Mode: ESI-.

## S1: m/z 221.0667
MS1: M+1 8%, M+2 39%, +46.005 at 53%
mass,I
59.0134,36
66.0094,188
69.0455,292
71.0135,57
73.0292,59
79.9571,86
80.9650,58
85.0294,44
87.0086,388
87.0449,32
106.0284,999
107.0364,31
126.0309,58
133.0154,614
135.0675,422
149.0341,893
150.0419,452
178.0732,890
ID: Ion formula probably C8H13O7-. Some main peaks are unassigned, so the spectrum may be mixed. Retention time: 11.3 min. CE 77.

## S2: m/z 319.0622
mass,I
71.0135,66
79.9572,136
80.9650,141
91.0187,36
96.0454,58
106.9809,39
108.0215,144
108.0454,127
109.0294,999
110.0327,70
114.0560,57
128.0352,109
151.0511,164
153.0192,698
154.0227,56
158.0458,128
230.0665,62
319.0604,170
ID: Low-mass fragments fit 158.0458 C6H8NO4-, 128.0352 C5H6NO3-, 114.0560 C5H8NO2-, 109.0294 C6H5O2-, 108.0454 C6H6NO-, 96.0454 C5H6NO-, 71.0135 C3H3O2-. The spectrum may be mixed. Retention time: 11.3 min. CE 77.

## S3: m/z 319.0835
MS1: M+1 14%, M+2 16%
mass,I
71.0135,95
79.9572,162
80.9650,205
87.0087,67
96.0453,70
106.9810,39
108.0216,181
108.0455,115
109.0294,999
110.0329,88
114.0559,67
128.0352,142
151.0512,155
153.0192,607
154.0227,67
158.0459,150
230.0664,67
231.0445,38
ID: Low-mass fragments fit 128.0352 C5H6NO3-, 114.0559 C5H8NO2-, 109.0294 C6H5O2-, 108.0455 C6H6NO-, 96.0453 C5H6NO-, 87.0087 C3H3O3-, 71.0135 C3H3O2-. Retention time: 11.3 min. CE 77.

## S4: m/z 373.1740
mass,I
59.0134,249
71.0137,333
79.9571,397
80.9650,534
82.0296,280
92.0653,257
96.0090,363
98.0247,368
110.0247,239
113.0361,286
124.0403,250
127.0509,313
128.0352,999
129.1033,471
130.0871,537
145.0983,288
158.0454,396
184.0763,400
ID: Low-mass fragments fit 145.0983 C6H13N2O2-, 130.0871 C6H12NO2-, 129.1033 C6H13N2O-, 128.0352 C5H6NO3-, 127.0509 C5H7N2O2-, 124.0403 C6H6NO2-, 113.0361 C4H5N2O2-, 110.0247 C5H4NO2-, 98.0247 C4H4NO2-, 96.0090 C4H2NO2-, 82.0296 C4H4NO-, 71.0137 C3H3O2-, 59.0134 C2H3O2-. The spectrum may be mixed. Retention time: 11.3 min. CE 77.

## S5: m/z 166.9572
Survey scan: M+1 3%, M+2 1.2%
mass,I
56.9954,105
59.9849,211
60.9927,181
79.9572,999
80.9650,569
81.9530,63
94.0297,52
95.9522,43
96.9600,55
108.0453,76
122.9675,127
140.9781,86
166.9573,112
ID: Likely inorganic or metal-containing ion. Confidence 0.80. Retention time: 11.3 min. CE 77.

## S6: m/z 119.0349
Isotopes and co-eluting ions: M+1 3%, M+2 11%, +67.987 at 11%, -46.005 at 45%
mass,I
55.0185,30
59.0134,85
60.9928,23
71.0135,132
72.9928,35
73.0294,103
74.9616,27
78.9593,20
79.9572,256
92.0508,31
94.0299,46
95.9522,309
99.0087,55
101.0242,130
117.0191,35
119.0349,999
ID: Composition C4H7O4-; not identified further. Retention time: 11.3 min. CE 77.

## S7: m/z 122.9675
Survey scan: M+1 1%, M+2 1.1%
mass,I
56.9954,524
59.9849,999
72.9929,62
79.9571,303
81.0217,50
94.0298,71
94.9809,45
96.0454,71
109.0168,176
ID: Unknown. Retention time: 11.3 min. CE 77.

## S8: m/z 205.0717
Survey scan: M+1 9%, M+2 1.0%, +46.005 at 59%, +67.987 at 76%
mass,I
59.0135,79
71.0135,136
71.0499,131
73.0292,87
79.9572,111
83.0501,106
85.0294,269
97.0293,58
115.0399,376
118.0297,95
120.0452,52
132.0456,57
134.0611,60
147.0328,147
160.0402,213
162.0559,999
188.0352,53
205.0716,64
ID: Likely formula C8H14O6 ([M-H]-, ion C8H13O6-). Some main peaks are unassigned, so the spectrum may be mixed. Retention time: 11.4 min. CE 77.

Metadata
Species named by the depositors: Mus musculus
Mass spectrometer: Thermo Q Exactive Orbitrap
Study design: Germ-free NOD mice were colonized with stool microbiota from human trial participants who did or did not respond to short-chain fatty acid biotherapy. Stool metabolomes of the pups were compared between mice receiving responder and non-responder microbiota.
Sample: chromatography: HILIC; Merck SeQuant ZIC-pHILIC (150 x 2.1mm,5um); material: Feces
Dataset: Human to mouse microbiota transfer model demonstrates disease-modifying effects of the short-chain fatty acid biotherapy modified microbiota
